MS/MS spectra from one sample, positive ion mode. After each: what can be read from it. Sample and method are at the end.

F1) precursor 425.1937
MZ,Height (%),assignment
407.1821,19.19,C20H27N2O7+
390.1759,25.68,C20H26N2O6+•
389.1680,100.00,C20H25N2O6+
371.1679,19.48,C18H27O8+
341.1561,22.36,
320.1826,16.46,
263.1395,25.24,C14H19N2O3+
235.1418,16.74,
232.1172,28.27,C10H18NO5+
230.1390,22.22,C11H20NO4+
224.1432,24.39,C16H18N+
223.1413,42.72,
214.1085,41.55,C13H14N2O+•
197.0962,16.16,C14H13O+
196.0972,46.31,C10H14NO3+
190.0960,16.02,
166.0845,19.19,
147.0759,19.34,C5H11N2O3+
136.0769,40.55,
120.0788,15.72,
114.0546,18.76,C5H8NO2+
110.0708,20.92,
Annotation: C20H29N2O8+; most likely C20H28N2O8 as [M+H]+. No structure assigned. This scan alone may not settle the call. Retention time: 82 s.
Chance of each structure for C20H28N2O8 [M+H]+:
  O=C(O)C(Cc1ccccc1)NC(=O)C1CCCN1CC(=O)C(O)C(O)C(O)CO (in silico): 0.13
  O=C(O)C(Cc1ccccc1)NC(=O)C1CCCN1CC1(O)OC(CO)C(O)C1O (in silico): 0.04
  something else: 0.83

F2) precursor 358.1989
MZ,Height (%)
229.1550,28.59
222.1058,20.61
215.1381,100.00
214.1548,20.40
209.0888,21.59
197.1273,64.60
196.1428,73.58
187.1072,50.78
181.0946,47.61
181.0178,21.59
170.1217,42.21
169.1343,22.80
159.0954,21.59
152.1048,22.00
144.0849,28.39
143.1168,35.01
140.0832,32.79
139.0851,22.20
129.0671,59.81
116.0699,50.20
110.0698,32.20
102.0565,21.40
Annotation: Ion formula probably C16H28N3O6+. This scan alone may not settle the call. Retention time: 95 s.

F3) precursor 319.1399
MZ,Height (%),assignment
317.1396,21.94,
243.0746,25.81,C13H11N2O3+
238.0998,20.32,
221.0903,23.55,C11H13N2O3+
197.0703,26.93,C12H9N2O+
189.0715,30.00,
188.0692,100.00,
187.0874,37.26,
182.0844,24.68,C12H10N2+•
173.1282,20.48,
171.0917,35.96,C11H11N2+
170.0596,76.27,C11H8NO+
169.0748,52.59,C11H9N2+
159.0907,69.68,C10H11N2+
158.0851,30.00,
156.0739,20.48,
146.0603,69.19,C9H8NO+
144.0813,43.55,C10H10N+
132.0784,61.91,
130.0636,67.72,
118.0623,22.25,
110.0713,29.35,C5H8N3+
Annotation: Ion formula probably C15H19N4O4+. Retention time: 98 s.
Chance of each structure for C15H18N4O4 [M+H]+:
  NCC(=O)NC(Cc1c[nH]c2ccccc12)C(=O)NCC(=O)O: 0.10
  NCC(=O)NCC(=O)NC(Cc1c[nH]c2ccccc12)C(=O)O: 0.09
  Asn-Trp, NC(=O)CC(N)C(=O)NC(Cc1c[nH]c2ccccc12)C(=O)O: 0.07
  CC(NC(N)=O)C(=O)NC(Cc1c[nH]c2ccccc12)C(=O)O (in silico): 0.05
  something else: 0.69

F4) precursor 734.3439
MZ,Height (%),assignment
698.3280,8.62,
439.1948,13.62,
438.1955,33.98,C18H32NO11+
392.1935,9.52,
279.1275,7.56,
277.1465,16.17,
276.1443,100.00,C12H22NO6+
259.1403,7.71,
258.1335,20.36,C12H20NO5+
248.1479,22.33,C11H22NO5+
244.1279,8.87,
230.1404,8.37,
212.1310,8.54,
210.1100,14.28,
203.0883,7.97,
185.0803,9.36,C9H13O4+
167.0712,11.00,
161.0774,11.99,
145.0475,10.75,
143.0713,19.37,
132.0992,8.37,
127.0394,7.71,C6H7O3+
Annotation: Ion formula probably C30H56NO19+. This scan alone may not settle the call. Retention time: 95 s.

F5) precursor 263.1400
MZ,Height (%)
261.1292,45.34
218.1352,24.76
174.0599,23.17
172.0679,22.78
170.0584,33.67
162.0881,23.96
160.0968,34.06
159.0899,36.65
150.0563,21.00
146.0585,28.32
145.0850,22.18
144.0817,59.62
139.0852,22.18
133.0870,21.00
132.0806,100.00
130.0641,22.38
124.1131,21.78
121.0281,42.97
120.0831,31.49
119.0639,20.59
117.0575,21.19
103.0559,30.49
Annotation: Ion formula C14H19N2O3+; adduct and structure open. This scan alone may not settle the call. Much of the strong signal is not assigned to this ion. Retention time: 80 s.

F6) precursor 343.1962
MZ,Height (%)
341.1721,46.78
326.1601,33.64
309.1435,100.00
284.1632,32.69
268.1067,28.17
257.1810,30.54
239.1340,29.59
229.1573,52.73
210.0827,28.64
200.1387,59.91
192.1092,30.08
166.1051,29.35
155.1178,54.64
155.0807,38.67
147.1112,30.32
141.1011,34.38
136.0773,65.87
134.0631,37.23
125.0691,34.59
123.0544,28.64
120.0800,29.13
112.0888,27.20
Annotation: Ion formula probably C15H27N4O5+. This spectrum alone may not be enough to confirm it. Retention time: 84 s.

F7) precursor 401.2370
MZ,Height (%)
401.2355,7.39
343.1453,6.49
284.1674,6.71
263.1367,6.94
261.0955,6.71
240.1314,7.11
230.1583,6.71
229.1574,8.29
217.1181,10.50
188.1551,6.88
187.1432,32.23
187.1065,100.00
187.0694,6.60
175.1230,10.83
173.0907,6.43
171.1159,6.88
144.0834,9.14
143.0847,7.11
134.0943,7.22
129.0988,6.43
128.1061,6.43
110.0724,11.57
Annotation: Fragments with one fitting formula: 171.1159 C13H15+, 143.0847 C11H11+. Formula: undetermined. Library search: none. Retention time: 88 s.

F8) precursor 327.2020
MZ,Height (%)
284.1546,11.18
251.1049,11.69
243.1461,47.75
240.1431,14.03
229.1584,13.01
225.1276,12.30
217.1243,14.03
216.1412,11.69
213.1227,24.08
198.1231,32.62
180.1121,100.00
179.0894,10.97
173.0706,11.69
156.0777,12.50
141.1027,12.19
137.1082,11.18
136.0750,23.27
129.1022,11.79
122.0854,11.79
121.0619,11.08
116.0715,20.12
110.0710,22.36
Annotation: Fragments with one fitting formula: 141.1027 C7H13N2O+, 129.1022 C6H13N2O+. Formula: undetermined. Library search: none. Retention time: 79 s.

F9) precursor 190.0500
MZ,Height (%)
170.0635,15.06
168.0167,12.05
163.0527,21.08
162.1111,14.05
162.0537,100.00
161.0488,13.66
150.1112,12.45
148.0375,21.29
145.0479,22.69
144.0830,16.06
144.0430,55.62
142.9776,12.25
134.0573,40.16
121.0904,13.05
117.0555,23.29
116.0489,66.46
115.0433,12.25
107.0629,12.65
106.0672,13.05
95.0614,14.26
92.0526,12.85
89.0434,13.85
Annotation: Ion formula C10H8NO3+; adduct and structure open. Much of the strong signal is not assigned to this ion. Retention time: 109 s.

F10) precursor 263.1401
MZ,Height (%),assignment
170.0592,32.10,C11H8NO+
163.0876,12.92,
160.0665,17.07,
159.0939,22.03,
157.0768,12.56,
150.0905,24.29,C9H12NO+
150.0587,13.27,
148.0410,13.39,
147.0645,15.41,
144.0829,45.73,
136.0746,15.16,C8H10NO+
133.0292,12.92,C8H5O2+
132.0799,26.42,C9H10N+
131.0490,13.62,C9H7O+
130.0641,18.96,C9H8N+
129.1025,13.51,C6H13N2O+
121.0282,46.09,C7H5O2+
120.0806,100.00,C8H10N+
116.0711,17.54,C5H10NO2+
110.0703,12.44,
105.0694,16.59,C8H9+
103.0537,28.66,C8H7+
Annotation: C14H19N2O3+; most likely C14H18N2O3 as [M+H]+. No structure assigned. This scan alone may not settle the call. Retention time: 82 s.
Chance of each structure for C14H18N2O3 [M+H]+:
  NC(Cc1c[nH]c2ccccc12)C(=O)OCCCO (in silico): 0.16
  2-methoxyethyl (2S)-2-amino-3-(1H-indol-3-yl)propanoate, COCCOC(=O)C(N)Cc1c[nH]c2ccccc12: 0.07
  something else: 0.77

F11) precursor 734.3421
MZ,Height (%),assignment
600.2847,9.48,C25H46NO15+
439.1978,25.00,
438.1964,46.97,C18H32NO11+
420.1821,12.16,
392.1817,8.36,
278.1476,13.01,
277.1440,19.40,C16H21O4+
276.1449,100.00,C12H22NO6+
261.1333,8.53,C12H21O6+
259.1364,13.79,C19H17N+•
258.1336,25.10,C12H20NO5+
248.1450,13.28,
230.1393,11.72,C11H20NO4+
220.0815,8.36,C8H14NO6+
214.1396,7.42,
210.1147,9.48,
185.0801,8.19,C9H13O4+
175.0532,8.11,
144.1010,17.15,C7H14NO2+
144.0692,7.33,
143.0699,13.79,C7H11O3+
132.1014,14.66,C6H14NO2+
Annotation: Ion formula probably C30H56NO19+. This scan alone may not settle the call. Retention time: 93 s.

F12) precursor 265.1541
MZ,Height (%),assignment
150.0902,2.88,
126.0901,2.38,
121.0834,10.49,
121.0276,2.05,
120.0806,100.00,C8H10N+
104.0560,4.04,
103.0540,22.29,C8H7+
Annotation: Likely Phenylalanylvaline, CC(C)C(NC(=O)C(N)Cc1ccccc1)C(=O)O or a close isomer (C14H20N2O3, [M+H]+). Class: Carboxylic acids and derivatives. Retention time: 86 s.
Chance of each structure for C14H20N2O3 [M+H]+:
  Phenylalanylvaline, CC(C)C(NC(=O)C(N)Cc1ccccc1)C(=O)O: 0.74
  something else: 0.26

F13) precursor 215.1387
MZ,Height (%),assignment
210.0393,4.91,
200.0367,4.50,
181.1382,4.91,
180.8628,4.43,
179.1134,7.23,
169.0737,4.43,
160.0464,4.64,
155.0622,11.05,
145.0827,7.91,
144.0810,100.00,C10H10N+
143.0716,18.29,
138.0556,4.43,C7H8NO2+
132.0812,5.66,C9H10N+
130.0656,8.39,C9H8N+
129.0724,4.71,
128.0462,10.57,
127.0528,7.64,
117.0704,4.57,C9H9+
115.0561,4.64,
109.0734,4.71,
109.0535,4.98,
96.0641,5.53,
Annotation: Ion formula probably C10H19N2O3+. Retention time: 110 s.

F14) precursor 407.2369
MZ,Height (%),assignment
371.2145,38.06,
353.2080,25.81,C18H29N2O5+
324.1941,31.71,
323.1957,100.00,C17H27N2O4+
278.1924,21.97,
231.1425,25.37,
230.1375,93.65,C11H20NO4+
221.1327,20.50,C17H17+
215.1368,31.27,
213.1301,38.35,
212.1253,43.21,
210.1150,21.83,C14H14N2+•
202.1013,22.57,
196.1316,38.50,
194.1163,44.38,C11H16NO2+
168.1010,34.96,C9H14NO2+
166.0863,20.50,C9H12NO2+
165.1104,19.62,
164.1046,48.54,
159.0900,18.73,
136.0766,33.62,
120.0806,30.69,C8H10N+
Annotation: Ion formula probably C18H35N2O8+. This scan alone may not settle the call. Retention time: 103 s.

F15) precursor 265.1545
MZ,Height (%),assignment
220.1366,3.70,
205.1300,2.33,
191.0827,2.77,
189.0731,2.26,
180.1022,2.36,
175.1227,2.06,
175.0856,2.43,
173.1072,2.40,
169.1272,2.65,
160.0734,2.13,
156.0740,2.99,
154.9516,2.23,
146.0624,2.82,
130.0634,2.94,
121.0827,15.01,
120.0810,100.00,C8H10N+
107.0505,3.70,
104.0562,4.05,
103.0542,27.83,C8H7+
96.0470,2.65,
93.0675,2.87,
91.0549,2.85,
Annotation: C14H21N2O3+; most likely C14H20N2O3 as [M+H]+. No structure assigned. This scan alone may not settle the call. Retention time: 101 s.

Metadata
The study covers: Homo sapiens, Rattus norvegicus
Acquired on: maXis
Preparation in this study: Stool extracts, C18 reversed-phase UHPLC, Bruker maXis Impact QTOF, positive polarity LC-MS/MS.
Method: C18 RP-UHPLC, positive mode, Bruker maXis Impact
Material: stool
Study: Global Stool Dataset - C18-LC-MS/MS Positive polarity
